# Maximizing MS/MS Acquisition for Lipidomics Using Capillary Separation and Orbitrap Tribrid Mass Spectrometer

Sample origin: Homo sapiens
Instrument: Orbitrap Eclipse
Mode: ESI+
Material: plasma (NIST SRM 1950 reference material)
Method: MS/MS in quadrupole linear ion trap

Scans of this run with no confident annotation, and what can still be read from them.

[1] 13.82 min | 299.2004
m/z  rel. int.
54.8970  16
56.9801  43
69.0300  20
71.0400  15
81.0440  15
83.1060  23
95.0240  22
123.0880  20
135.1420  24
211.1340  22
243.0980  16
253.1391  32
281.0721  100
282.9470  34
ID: Unknown.

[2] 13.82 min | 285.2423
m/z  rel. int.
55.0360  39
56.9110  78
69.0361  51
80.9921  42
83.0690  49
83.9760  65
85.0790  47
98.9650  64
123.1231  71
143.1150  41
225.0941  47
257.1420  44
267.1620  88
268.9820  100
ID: Tentative composition C17H33O3+. Much of the strong signal is not assigned to this ion.

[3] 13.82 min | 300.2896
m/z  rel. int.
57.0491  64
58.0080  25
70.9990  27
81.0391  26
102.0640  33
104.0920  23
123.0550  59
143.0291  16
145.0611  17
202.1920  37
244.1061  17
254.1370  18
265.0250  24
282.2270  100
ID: Tentative composition C18H38NO2+.

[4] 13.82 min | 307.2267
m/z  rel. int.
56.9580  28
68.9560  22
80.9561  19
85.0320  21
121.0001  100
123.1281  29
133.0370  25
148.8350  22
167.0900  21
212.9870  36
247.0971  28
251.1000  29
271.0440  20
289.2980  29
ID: Tentative composition C19H31O3+.

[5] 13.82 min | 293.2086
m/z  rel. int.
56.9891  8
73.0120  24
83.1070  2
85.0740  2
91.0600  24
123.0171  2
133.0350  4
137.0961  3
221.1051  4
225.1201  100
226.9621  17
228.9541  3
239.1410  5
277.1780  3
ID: Tentative composition C16H30NaO3+. This ion alone may not settle the call. Much of the strong signal is not assigned to this ion.

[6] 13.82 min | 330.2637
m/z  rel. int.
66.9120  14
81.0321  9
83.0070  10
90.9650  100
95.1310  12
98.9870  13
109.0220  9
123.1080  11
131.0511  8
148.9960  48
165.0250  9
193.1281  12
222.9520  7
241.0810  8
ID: Tentative composition C18H36NO4+. Much of the strong signal is not assigned to this ion.

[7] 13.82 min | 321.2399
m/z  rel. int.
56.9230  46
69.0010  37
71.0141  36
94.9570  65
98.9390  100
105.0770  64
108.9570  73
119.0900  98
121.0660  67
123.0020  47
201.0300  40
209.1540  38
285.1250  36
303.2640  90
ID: Tentative composition C18H34NaO3+. This ion alone may not settle the call.

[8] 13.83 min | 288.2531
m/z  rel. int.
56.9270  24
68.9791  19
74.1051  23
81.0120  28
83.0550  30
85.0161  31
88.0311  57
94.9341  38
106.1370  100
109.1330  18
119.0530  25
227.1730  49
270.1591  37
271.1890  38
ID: Tentative composition C16H34NO3+. Much of the strong signal is not assigned to this ion.

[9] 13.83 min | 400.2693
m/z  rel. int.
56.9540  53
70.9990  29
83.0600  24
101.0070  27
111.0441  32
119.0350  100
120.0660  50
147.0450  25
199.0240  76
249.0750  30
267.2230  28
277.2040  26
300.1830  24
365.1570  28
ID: Tentative composition C21H38NO6+.

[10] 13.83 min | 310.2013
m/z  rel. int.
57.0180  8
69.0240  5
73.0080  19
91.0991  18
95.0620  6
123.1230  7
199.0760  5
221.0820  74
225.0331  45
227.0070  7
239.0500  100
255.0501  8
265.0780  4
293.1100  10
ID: Tentative composition C17H28NO4+. Much of the strong signal is not assigned to this ion.

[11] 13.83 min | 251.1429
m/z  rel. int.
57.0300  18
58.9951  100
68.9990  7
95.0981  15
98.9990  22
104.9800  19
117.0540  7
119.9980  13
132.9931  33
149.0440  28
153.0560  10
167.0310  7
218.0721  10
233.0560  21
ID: No annotation.

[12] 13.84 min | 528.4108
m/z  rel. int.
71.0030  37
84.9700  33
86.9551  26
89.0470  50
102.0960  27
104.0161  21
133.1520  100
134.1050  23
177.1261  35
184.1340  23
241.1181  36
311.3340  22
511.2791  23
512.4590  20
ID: Ion formula C26H58NO9+; adduct and structure open. This scan alone may not settle the call. Much of the strong signal is not assigned to this ion.

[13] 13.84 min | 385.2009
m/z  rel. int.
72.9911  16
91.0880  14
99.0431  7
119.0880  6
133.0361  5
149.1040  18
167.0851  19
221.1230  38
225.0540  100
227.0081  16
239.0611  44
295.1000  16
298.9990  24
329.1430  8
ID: Tentative composition C23H29O5+. Much of the strong signal is not assigned to this ion.

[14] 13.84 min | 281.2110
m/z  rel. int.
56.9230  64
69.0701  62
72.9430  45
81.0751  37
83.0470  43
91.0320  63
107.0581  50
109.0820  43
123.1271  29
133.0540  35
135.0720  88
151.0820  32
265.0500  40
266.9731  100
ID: Tentative composition C17H29O3+. Much of the strong signal is not assigned to this ion.

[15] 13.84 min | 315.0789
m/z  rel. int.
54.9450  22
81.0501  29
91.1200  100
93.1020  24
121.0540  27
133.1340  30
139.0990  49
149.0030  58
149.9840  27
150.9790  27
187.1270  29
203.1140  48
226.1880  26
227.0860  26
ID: Tentative composition C19H13FNaO2+. This ion alone may not settle the call. Much of the strong signal is not assigned to this ion.
